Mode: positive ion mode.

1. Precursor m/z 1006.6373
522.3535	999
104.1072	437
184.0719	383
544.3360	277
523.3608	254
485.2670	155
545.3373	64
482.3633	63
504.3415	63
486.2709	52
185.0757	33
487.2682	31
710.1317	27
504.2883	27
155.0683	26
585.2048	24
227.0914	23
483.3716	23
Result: Ion formula probably C48H98NO16P2+. Another ion of the same compound would help confirm this. Some main peaks are unassigned, so the spectrum may be mixed. Retention time: 465 s.

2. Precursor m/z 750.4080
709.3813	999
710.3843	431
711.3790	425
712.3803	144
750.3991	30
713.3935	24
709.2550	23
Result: Formula candidates: C39H60NO13+ (72% of fragment height). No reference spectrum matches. Retention time: 970 s.

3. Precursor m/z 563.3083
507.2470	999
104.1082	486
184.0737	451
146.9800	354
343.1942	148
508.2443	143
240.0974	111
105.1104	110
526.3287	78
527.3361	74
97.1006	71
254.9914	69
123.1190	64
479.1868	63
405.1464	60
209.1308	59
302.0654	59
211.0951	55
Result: Mass differences fit C4H8 to 507.2470. By mass alone: 97.1006 C7H13+. No formula scored well. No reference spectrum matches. Retention time: 419 s.

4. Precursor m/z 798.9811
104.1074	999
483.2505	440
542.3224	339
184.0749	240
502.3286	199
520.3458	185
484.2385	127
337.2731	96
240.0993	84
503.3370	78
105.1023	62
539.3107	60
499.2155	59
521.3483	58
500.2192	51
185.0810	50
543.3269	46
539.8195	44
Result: By mass alone: 105.1023 C4H13N2O+, 104.1074 C5H14NO+. Commonly read as 104.1074 (choline), though other structures fit. No formula scored well. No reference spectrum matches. Retention time: 415 s.

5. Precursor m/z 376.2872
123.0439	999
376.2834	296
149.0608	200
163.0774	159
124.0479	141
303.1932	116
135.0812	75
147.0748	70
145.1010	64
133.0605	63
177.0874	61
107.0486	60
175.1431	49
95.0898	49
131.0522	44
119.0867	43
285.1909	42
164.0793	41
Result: By mass alone: 145.1010 C11H13+, 135.0812 C9H11O+. Formula candidates: C20H42NO3S+ (37% of fragment height). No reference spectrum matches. Retention time: 481 s.

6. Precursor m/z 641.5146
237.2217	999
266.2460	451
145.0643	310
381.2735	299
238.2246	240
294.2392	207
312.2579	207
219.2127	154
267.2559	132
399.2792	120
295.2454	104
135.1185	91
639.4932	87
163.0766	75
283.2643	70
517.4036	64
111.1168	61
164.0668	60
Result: By mass alone: 111.1168 C8H15+. No formula scored well. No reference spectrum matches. Retention time: 896 s.

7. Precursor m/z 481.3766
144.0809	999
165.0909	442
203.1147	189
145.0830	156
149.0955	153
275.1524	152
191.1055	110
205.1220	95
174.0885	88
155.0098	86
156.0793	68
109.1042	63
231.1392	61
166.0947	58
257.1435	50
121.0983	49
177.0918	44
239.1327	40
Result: Ion formula probably C31H49N2O2+. A better scan would help confirm this. Retention time: 495 s.

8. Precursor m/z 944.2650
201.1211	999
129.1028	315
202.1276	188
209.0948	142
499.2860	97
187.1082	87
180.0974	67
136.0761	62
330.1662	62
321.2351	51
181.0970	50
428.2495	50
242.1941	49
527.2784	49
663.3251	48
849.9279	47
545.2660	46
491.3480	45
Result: By mass alone: 136.0761 C8H10NO+, 129.1028 C6H13N2O+. No formula scored well. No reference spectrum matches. Retention time: 331 s.

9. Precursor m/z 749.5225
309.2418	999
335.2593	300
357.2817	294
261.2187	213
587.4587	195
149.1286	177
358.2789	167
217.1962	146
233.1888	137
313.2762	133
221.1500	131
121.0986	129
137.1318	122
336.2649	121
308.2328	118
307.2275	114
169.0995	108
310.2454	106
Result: By mass alone: 149.1286 C6H17N2O2+, 137.1318 C10H17+. No formula scored well. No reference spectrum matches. Retention time: 845 s.

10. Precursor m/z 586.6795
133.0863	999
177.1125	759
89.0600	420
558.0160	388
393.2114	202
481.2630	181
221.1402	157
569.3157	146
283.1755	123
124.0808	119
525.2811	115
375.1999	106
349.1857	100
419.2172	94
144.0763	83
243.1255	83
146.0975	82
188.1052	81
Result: By mass alone: 144.0763 C5H10N3O2+, 133.0863 C6H13O3+, 89.0600 C4H9O2+. Commonly read as 133.0863 (polyethylene glycol unit), 89.0600 (polyethylene glycol unit), though other structures fit. No formula scored well. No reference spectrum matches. Retention time: 227 s.

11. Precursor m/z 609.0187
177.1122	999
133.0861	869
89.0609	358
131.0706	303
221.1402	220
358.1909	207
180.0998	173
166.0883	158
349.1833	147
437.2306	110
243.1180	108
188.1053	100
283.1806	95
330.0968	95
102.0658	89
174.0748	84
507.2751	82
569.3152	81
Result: By mass alone: 133.0861 C6H13O3+, 131.0706 C6H11O3+, 102.0658 C3H8N3O+. Commonly read as 133.0861 (polyethylene glycol unit), though other structures fit. No formula scored well. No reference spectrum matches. Retention time: 230 s.

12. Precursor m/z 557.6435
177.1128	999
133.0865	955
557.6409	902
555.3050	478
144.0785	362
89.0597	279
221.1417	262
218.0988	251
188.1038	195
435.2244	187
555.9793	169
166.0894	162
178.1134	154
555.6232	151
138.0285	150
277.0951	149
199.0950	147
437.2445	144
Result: By mass alone: 133.0865 C6H13O3+, 89.0597 C4H9O2+. Commonly read as 133.0865 (polyethylene glycol unit), 89.0597 (polyethylene glycol unit), though other structures fit. No formula scored well. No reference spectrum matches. Retention time: 222 s.

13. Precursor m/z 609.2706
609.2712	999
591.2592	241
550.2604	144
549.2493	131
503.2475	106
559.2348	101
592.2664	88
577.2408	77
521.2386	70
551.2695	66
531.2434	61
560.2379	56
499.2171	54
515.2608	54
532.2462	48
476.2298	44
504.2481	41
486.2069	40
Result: Mass differences fit H2O to 591.2592, C2H4O2 to 549.2493. Main product ions: 591.2592 C35H35N4O5+, 559.2348 C34H31N4O4+, 549.2493 C33H33N4O4+, 521.2386 C28H33N4O6+, 486.2069 C33H28NO3+. Ion formula probably C35H37N4O6+. Class: Tetrapyrroles and derivatives. Retention time: 663 s.

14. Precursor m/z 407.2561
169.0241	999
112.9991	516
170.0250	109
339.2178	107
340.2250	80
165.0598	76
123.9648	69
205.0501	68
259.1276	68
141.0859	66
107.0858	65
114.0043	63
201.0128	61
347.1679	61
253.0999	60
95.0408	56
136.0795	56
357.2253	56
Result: Ion formula probably C20H40O6P+. A better scan would help confirm this. Some main peaks are unassigned, so the spectrum may be mixed. Retention time: 539 s.

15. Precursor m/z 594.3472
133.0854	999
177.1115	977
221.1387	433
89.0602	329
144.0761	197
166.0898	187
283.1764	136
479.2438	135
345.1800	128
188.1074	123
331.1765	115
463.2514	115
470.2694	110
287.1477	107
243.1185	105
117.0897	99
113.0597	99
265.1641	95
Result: Main product ions: 221.1387 C10H21O5+, 177.1115 C8H17O4+, 133.0854 C6H13O3+, 89.0602 C4H9O2+. Ion formula probably C28H52NO12+. Retention time: 228 s.
Possible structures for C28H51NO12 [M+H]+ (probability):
  O=C(O)CCOCCOCCOCCOCCOCCOCCOCCOCCNC(=O)OC1CCC=CCCC1: 0.23
  not listed: 0.77

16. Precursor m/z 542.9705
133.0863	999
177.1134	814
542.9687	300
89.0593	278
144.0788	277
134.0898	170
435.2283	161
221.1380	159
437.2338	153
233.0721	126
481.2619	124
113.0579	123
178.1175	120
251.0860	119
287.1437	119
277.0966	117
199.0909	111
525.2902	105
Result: By mass alone: 133.0863 C6H13O3+, 89.0593 C4H9O2+. Commonly read as 133.0863 (polyethylene glycol unit), 89.0593 (polyethylene glycol unit), though other structures fit. No formula scored well. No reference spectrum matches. Retention time: 220 s.

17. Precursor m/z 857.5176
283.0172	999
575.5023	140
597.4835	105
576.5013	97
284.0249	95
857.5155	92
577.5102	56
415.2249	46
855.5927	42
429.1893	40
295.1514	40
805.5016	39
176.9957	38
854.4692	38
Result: Composition C43H79NaO13P+; not identified further. Retention time: 783 s.

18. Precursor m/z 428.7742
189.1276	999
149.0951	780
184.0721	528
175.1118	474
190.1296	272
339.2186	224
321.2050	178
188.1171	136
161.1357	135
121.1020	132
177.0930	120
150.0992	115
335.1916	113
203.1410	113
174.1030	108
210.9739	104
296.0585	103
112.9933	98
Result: By mass alone: 121.1020 C9H13+. No formula scored well. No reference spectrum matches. Retention time: 460 s.

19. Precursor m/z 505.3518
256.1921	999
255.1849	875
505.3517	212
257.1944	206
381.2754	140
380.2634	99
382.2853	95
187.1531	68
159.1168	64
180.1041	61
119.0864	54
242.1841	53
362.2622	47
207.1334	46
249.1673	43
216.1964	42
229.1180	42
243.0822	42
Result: Ion formula probably C30H49O6+. A better scan would help confirm this. Some main peaks are unassigned, so the spectrum may be mixed. Retention time: 307 s.

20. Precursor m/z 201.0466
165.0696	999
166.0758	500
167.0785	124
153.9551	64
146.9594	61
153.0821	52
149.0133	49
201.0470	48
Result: Mass differences fit HCl to 165.0696. Ion formula probably C13H10Cl+. The call may need more than this one scan. Retention time: 241 s.
Possible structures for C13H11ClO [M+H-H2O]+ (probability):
  4-Chlorobenzhydrol, OC(c1ccccc1)c1ccc(Cl)cc1: 0.29
  (2-chlorophenyl)(phenyl)methanol, OC(c1ccccc1)c1ccccc1Cl: 0.16
  not listed: 0.55

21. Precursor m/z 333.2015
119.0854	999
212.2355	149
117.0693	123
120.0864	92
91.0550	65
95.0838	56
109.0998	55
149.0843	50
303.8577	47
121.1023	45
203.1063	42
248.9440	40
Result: Peaks explained: 119.0854 C9H11+, 117.0693 C9H9+, 91.0550 C7H7+. C18H30NaO4+; most likely C18H30O4 as [M+Na]+. No structure assigned. Retention time: 469 s.

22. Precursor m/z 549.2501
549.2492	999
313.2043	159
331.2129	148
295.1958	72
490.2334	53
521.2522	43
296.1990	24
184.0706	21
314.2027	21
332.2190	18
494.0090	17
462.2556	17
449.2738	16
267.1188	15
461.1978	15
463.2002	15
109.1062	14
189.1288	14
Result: No formula scored well. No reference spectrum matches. Retention time: 692 s.

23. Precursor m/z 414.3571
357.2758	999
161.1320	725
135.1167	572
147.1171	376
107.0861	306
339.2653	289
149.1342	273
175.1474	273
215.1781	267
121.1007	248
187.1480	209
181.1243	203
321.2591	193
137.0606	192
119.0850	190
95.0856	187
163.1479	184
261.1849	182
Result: By mass alone: 161.1320 C12H17+, 147.1171 C11H15+, 135.1167 C10H15+, 121.1007 C9H13+, 107.0861 C8H11+. No formula scored well. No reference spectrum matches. Retention time: 552 s.

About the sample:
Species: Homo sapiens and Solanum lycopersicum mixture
Mass spectrometer: maXis
Sample metadata: extract: 70/30 methanol/water, SPE Oasis HLB; material: mixture of human serum (NIST SRM 1950), human fecal extracts and tomato seedling extract; serum percent: 40
Project: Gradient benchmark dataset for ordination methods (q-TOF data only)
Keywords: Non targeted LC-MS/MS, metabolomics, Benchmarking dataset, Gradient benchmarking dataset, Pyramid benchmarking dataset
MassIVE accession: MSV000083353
